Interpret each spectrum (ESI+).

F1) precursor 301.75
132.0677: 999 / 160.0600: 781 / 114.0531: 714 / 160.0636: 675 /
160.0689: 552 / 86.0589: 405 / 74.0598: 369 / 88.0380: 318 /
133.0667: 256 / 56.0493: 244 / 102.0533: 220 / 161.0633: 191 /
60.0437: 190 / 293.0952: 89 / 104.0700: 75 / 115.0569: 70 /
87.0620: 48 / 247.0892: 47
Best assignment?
Small ions: 74.0598 C3H8NO+, 56.0493 C3H6N+. No formula scored well. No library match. tR 3.2 min.

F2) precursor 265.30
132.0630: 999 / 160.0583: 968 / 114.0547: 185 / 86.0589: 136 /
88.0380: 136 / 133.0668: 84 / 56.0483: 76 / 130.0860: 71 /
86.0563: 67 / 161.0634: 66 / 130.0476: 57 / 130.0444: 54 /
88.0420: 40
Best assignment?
No formula scored well. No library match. tR 3.2 min.

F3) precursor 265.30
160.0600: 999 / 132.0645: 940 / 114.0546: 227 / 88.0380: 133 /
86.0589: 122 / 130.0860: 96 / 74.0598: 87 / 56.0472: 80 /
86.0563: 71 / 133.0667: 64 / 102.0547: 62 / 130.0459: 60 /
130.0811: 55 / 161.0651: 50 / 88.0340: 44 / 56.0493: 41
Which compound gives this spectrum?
No formula scored well. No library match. tR 3.2 min.

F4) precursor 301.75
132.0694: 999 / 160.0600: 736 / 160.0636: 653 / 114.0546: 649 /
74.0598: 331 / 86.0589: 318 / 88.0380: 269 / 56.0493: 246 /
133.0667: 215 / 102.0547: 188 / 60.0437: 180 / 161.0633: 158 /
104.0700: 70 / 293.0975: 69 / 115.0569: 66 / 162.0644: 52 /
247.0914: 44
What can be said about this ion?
Small ions: 74.0598 C3H8NO+, 56.0493 C3H6N+. No formula scored well. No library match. tR 3.2 min.

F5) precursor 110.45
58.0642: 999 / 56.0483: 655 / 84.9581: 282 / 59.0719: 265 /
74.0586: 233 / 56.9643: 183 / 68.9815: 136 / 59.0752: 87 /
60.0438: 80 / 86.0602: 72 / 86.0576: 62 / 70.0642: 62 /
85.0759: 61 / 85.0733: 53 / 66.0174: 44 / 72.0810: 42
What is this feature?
No formula scored well. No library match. tR 3.2 min.

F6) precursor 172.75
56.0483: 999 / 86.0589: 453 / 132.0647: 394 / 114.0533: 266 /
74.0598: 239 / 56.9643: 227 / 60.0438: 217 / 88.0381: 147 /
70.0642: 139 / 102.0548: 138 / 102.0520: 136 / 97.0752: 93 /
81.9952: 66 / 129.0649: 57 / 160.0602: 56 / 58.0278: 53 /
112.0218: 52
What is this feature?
No formula scored well. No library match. tR 3.2 min.

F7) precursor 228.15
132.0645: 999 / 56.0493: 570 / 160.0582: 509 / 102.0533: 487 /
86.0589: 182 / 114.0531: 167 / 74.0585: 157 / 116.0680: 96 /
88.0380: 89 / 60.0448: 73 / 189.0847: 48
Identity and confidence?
Small ions: 56.0493 C3H6N+. No formula scored well. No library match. tR 3.2 min.

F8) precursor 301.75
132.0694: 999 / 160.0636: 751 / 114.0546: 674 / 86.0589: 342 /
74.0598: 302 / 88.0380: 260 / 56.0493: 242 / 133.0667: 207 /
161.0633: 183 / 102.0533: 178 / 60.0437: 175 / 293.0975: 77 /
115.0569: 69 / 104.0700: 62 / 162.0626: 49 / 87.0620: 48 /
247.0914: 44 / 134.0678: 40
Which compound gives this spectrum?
Small ions: 74.0598 C3H8NO+, 56.0493 C3H6N+. No formula scored well. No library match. tR 3.2 min.

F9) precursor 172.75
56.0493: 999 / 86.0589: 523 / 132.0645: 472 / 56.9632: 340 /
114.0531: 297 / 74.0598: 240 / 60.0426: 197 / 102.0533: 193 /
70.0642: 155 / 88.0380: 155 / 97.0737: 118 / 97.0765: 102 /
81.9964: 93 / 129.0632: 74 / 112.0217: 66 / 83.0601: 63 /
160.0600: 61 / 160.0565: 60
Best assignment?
No formula scored well. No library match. tR 3.2 min.

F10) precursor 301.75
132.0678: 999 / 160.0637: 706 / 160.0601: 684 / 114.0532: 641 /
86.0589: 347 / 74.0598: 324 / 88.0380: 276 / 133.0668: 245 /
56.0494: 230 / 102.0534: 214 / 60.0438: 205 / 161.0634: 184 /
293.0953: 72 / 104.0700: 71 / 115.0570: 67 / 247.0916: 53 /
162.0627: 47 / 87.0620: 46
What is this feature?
Small ions: 74.0598 C3H8NO+, 56.0494 C3H6N+. No formula scored well. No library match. tR 3.2 min.

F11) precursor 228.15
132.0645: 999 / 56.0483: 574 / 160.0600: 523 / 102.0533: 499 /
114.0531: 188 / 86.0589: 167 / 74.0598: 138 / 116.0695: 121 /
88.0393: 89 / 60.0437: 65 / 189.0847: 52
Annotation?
No formula scored well. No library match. tR 3.2 min.

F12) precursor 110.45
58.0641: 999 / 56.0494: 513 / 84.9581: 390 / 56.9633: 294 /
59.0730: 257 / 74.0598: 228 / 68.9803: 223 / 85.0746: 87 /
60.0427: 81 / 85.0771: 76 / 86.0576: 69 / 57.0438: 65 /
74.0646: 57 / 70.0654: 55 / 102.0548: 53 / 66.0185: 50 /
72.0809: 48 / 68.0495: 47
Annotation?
No formula scored well. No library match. tR 3.2 min.

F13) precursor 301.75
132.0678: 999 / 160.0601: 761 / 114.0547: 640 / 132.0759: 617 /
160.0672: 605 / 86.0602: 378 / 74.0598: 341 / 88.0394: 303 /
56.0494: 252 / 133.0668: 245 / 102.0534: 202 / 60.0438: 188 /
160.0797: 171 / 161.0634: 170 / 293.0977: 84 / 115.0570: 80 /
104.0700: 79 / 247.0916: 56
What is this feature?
Small ions: 88.0394 C3H6NO2+, 86.0602 C4H8NO+, 74.0598 C3H8NO+, 56.0494 C3H6N+. No formula scored well. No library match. tR 3.2 min.

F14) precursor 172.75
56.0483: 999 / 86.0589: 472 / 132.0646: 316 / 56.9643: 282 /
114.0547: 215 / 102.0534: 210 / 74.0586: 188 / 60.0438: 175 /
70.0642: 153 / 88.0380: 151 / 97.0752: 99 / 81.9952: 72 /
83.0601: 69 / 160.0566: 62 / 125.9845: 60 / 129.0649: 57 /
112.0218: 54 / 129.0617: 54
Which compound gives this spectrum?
No formula scored well. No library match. tR 3.2 min.

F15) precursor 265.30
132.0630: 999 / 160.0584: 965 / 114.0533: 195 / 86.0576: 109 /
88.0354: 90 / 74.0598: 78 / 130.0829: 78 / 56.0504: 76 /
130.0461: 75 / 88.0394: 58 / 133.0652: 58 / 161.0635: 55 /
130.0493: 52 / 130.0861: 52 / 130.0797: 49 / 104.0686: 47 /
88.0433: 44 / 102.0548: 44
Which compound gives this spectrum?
No formula scored well. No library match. tR 3.2 min.

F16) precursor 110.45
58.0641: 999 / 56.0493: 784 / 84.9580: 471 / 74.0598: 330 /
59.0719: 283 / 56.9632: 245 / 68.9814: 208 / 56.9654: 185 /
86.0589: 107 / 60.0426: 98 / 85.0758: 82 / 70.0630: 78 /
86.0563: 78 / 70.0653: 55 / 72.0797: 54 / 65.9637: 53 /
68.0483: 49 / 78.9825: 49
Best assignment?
No formula scored well. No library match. tR 3.2 min.

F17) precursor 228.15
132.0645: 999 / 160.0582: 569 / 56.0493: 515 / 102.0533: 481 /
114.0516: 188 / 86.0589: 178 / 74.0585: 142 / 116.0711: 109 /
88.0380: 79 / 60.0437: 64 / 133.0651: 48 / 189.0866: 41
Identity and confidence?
Small ions: 56.0493 C3H6N+. No formula scored well. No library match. tR 3.2 min.

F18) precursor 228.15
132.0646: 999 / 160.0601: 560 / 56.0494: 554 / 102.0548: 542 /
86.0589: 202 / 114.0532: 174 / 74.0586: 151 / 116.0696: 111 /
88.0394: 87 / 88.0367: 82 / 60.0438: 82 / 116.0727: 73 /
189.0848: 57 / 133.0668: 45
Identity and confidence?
Small ions: 56.0494 C3H6N+. No formula scored well. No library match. tR 3.2 min.

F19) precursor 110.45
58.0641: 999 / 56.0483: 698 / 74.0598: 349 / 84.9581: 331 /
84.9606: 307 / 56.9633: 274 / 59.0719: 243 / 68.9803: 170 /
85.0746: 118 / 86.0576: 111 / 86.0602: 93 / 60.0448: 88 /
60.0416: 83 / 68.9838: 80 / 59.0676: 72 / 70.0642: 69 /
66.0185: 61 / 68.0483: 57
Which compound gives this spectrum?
No formula scored well. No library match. tR 3.2 min.

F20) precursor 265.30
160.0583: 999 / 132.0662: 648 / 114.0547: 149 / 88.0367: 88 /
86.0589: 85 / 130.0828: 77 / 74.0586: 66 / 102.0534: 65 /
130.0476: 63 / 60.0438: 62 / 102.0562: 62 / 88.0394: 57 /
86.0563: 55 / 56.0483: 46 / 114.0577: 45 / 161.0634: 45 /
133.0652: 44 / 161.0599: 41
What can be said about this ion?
No formula scored well. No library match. tR 3.2 min.

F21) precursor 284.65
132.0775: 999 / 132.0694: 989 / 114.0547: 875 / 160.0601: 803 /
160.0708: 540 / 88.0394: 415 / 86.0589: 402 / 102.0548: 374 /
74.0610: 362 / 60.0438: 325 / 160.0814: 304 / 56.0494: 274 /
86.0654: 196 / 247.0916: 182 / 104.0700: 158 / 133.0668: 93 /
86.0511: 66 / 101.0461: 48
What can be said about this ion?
Small ions: 56.0494 C3H6N+. No formula scored well. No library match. tR 3.2 min.

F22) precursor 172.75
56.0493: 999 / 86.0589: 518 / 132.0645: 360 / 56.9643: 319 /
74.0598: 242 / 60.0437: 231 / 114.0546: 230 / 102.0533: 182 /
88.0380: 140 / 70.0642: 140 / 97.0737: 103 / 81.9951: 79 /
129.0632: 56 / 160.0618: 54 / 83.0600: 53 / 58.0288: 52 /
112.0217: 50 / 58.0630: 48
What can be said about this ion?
No formula scored well. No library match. tR 3.2 min.

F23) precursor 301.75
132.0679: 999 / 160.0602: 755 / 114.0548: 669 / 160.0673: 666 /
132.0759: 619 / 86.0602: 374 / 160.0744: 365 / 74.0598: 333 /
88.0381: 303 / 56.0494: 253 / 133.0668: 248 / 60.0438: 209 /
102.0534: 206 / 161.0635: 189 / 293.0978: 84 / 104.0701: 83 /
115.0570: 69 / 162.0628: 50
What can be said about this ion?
Small ions: 86.0602 C4H8NO+, 74.0598 C3H8NO+, 56.0494 C3H6N+. No formula scored well. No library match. tR 3.2 min.

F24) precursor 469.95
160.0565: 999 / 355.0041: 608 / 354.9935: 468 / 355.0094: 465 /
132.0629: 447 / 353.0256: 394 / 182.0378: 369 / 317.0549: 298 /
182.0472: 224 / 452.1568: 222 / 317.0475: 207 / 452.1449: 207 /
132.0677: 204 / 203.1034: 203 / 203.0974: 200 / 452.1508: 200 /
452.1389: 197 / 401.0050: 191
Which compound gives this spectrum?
No formula scored well. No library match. tR 3.2 min.

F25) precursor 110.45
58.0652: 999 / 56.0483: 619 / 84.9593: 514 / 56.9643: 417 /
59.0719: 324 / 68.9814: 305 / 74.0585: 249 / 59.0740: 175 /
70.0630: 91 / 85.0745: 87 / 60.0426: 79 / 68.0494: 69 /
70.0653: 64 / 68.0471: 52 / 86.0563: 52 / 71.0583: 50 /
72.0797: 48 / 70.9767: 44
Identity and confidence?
No formula scored well. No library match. tR 3.2 min.

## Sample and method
Study organism: Water
This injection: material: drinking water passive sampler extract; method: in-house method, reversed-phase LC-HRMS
